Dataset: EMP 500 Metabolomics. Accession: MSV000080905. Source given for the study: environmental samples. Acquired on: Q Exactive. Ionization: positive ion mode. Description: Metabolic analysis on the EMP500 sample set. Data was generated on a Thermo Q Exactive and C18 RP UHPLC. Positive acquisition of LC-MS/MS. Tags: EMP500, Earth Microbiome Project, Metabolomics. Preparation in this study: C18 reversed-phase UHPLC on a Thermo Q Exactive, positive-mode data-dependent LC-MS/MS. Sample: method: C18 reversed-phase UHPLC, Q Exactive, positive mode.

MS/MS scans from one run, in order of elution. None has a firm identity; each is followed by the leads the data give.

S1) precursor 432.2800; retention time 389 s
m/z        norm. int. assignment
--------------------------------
87.044     5          C4H7O2+
89.060     100        C4H9O2+ (*CCOCCO)
133.086    53
177.112    17         C8H17O4+ (*CCOCCOCCOCCO)
415.254    12         C18H39O10+ (NH3 lost)
Call: Likely Nonaethylene glycol, OCCOCCOCCOCCOCCOCCOCCOCCOCCO (C18H38O10, [M+NH4]+). Likely class: Organooxygen compounds.
Possible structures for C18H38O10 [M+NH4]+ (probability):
Nonaethylene glycol, OCCOCCOCCOCCOCCOCCOCCOCCOCCO (88%)
something else (12%)

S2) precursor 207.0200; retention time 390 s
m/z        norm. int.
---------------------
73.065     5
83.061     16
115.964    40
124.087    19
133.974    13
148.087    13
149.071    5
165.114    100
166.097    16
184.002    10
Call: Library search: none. Formula: undetermined.

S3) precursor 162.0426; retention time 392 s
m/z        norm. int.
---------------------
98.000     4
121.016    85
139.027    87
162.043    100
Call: Probably not a sample metabolite as such: calcium adduct ion, CaC2H10N4O2+.

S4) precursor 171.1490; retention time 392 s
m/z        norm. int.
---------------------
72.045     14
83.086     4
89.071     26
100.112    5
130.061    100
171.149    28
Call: C9H19N2O+; most likely C9H18N2O as [M+H]+. No structure assigned. Much of the strong signal is not assigned to this ion.

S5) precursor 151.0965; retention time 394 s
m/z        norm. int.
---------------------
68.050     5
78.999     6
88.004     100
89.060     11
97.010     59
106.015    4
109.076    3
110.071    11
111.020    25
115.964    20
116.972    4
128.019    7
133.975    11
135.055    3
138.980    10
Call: Composition C6H15O4+; not identified further. Much of the strong signal is not assigned to this ion.

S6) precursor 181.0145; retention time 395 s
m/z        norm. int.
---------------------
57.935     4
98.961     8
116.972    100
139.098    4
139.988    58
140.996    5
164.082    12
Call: Reads as inorganic or metal-containing ion.

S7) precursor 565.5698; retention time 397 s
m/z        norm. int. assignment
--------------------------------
56.037     3
59.050     4          C3H7O+
69.099     4
85.913     4
89.060     21
133.086    6
141.018    5
243.306    5
265.947    4
281.295    28         C18H37N2+
282.279    100        C18H36NO+
292.253    4
299.304    14
309.325    31         C20H41N2+
310.310    94         C20H40NO+
327.337    23         C20H43N2O+
362.040    4
440.236    4
Call: [M+H]+ of C36H72N2O2; probably N-[2-(hexadecanoylamino)ethyl]octadecanamide, CCCCCCCCCCCCCCCCCC(=O)NCCNC(=O)CCCCCCCCCCCCCCC or a near isomer.
Possible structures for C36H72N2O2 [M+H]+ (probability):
N-[2-(hexadecanoylamino)ethyl]octadecanamide, CCCCCCCCCCCCCCCCCC(=O)NCCNC(=O)CCCCCCCCCCCCCCC (72%)
something else (28%)

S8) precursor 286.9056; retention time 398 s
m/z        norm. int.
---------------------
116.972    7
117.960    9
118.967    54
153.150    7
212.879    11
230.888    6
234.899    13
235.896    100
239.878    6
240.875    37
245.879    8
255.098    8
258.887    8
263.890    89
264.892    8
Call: Reads as inorganic or metal-containing ion.

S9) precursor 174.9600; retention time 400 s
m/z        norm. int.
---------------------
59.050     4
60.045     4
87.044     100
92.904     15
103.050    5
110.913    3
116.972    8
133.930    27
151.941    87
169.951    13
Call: Reads as inorganic or metal-containing ion.

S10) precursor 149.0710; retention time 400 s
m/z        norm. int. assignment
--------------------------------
67.029     14         C3H3N2+ (C5H6O lost)
68.050     14         C4H6N+ (C4H3NO lost)
87.044     6
108.056    8
149.071    100        precursor
Call: C8H9N2O+; most likely C8H8N2O as [M+H]+. No structure assigned.

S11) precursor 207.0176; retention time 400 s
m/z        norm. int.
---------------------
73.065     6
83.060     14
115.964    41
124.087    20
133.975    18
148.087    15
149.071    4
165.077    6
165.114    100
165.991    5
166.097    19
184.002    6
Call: Reads as inorganic or metal-containing ion. This scan alone may not settle the call.

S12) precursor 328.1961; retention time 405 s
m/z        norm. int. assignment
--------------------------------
73.029     68         C3H5O2+
87.044     3
89.060     100        C4H9O2+ (*CCOCCO)
118.967    8
133.086    63
177.112    21         C8H17O4+ (*CCOCCOCCOCCO)
235.895    20
263.890    36
283.175    48         C12H27O7+ (CH3NO lost)
311.169    4
Call: Likely O=COCCOCCOCCOCCOCCOCCO (C13H26O8, [M+NH4]+). Likely class: Carboxylic acids and derivatives.
Possible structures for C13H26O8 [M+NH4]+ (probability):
O=COCCOCCOCCOCCOCCOCCO (74%)
something else (26%)

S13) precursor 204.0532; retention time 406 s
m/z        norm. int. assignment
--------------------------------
90.977     3
110.045    3
121.016    11         C4H6KN2+ (C4H5NO lost)
139.027    17         C4H8KN2O+ (C4H3N lost)
162.043    100        C6H9KN3+ (C2H2O lost)
162.103    4
Call: C8H11KN3O+; most likely C8H11N3O as [M+K]+. No structure assigned. Another ion of the same compound would help confirm this.

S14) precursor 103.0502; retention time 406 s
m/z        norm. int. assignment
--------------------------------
59.061     11         C2H7N2+ (CO2 lost)
60.045     100        C2H6NO+ (HNCO lost)
61.040     38
Call: Likely Acetylurea, CC(=O)NC(N)=O (C3H6N2O2, [M+H]+).
Possible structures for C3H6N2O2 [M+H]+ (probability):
Acetylurea, CC(=O)NC(N)=O (80%)
something else (20%)

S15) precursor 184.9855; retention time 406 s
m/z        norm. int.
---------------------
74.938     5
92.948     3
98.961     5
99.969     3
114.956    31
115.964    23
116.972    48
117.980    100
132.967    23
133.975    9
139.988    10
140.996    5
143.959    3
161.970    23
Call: Reads as inorganic or metal-containing ion.

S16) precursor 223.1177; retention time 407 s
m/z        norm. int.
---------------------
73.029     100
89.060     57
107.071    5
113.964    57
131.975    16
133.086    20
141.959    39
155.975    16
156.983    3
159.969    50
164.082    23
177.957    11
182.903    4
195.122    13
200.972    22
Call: [M+H]+ of C9H18O6; best candidate, uncertain: 2-[2-[2-(2-hydroxyethoxy)ethoxy]ethoxy]ethyl formate, O=COCCOCCOCCOCCO. Much of the strong signal is not assigned to this ion.

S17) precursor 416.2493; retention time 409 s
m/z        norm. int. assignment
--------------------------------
73.029     100        C3H5O2+
80.948     14
89.060     100        C4H9O2+
117.055    6          C5H9O3+
119.084    4
133.086    67
177.112    16         C8H17O4+
205.110    4
319.336    4
332.917    6
371.228    17         C16H35O9+ (CH3NO lost)
372.234    5
Call: C17H38NO10+; most likely C17H34O10 as [M+NH4]+. No structure assigned. Likely class: Carboxylic acids and derivatives.
Possible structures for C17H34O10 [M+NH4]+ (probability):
O=COCCOCCOCCOCCOCCOCCOCCOCCO (in silico) (21%)
something else (79%)

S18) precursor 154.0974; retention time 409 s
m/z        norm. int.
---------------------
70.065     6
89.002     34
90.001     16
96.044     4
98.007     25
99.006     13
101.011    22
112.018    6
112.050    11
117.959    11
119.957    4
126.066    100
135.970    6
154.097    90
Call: C7H12N3O+; most likely C7H11N3O as [M+H]+. No structure assigned.

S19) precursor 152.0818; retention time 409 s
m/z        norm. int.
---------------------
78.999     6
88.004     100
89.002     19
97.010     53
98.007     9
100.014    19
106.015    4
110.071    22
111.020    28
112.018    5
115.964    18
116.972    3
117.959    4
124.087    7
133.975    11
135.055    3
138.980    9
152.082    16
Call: Tentative composition C7H10N3O+. Much of the strong signal is not assigned to this ion.

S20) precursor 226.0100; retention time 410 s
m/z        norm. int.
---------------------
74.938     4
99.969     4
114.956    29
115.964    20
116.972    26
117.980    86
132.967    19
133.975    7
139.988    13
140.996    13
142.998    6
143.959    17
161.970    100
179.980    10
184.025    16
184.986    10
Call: Reads as inorganic or metal-containing ion.

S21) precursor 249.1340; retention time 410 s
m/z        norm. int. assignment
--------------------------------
81.070     4          C6H9+
124.087    82         C6H10N3+
125.071    13         C6H9N2O+
125.091    3
148.087    6          C8H10N3+
162.043    100        C8H6N2O2+•
165.114    10         C8H13N4+ (C4H4O2 lost)
166.097    16         C8H12N3O+ (C4H5NO lost)
190.097    20         C10H12N3O+ (C2H5NO lost)
206.128    3
207.124    26         C10H15N4O+ (C2H2O lost)
249.135    23         precursor
Call: Tentative composition C12H17N4O2+. Another ion of the same compound would help confirm this.

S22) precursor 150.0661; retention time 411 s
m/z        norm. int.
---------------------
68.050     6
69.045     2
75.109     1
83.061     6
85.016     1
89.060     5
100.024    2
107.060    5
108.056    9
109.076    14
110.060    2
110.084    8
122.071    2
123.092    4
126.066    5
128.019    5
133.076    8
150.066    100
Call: Tentative composition C7H8N3O+.

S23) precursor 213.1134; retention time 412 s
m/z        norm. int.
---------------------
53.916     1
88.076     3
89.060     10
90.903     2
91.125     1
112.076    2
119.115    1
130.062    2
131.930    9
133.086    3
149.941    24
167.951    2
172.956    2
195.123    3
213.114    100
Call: Reads as inorganic or metal-containing ion. This scan alone may not settle the call.

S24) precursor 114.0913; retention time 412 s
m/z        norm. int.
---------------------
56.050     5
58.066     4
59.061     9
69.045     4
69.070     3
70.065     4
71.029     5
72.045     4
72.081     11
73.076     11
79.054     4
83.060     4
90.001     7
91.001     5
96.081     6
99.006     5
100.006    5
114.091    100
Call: C6H12NO+; most likely C6H11NO as [M+H]+. No structure assigned.

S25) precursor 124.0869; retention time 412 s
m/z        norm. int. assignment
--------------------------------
82.065     1          C5H8N+ (CH2N2 lost)
83.060     5          C4H7N2+ (C2H3N lost)
84.044     15
84.056     3          C3H6N3+ (C3H4 lost)
97.076     1          C5H9N2+ (HCN lost)
107.060    7          C6H7N2+ (NH3 lost)
124.087    100        precursor
Call: Composition C6H10N3+; not identified further. Likely class: Diazines.
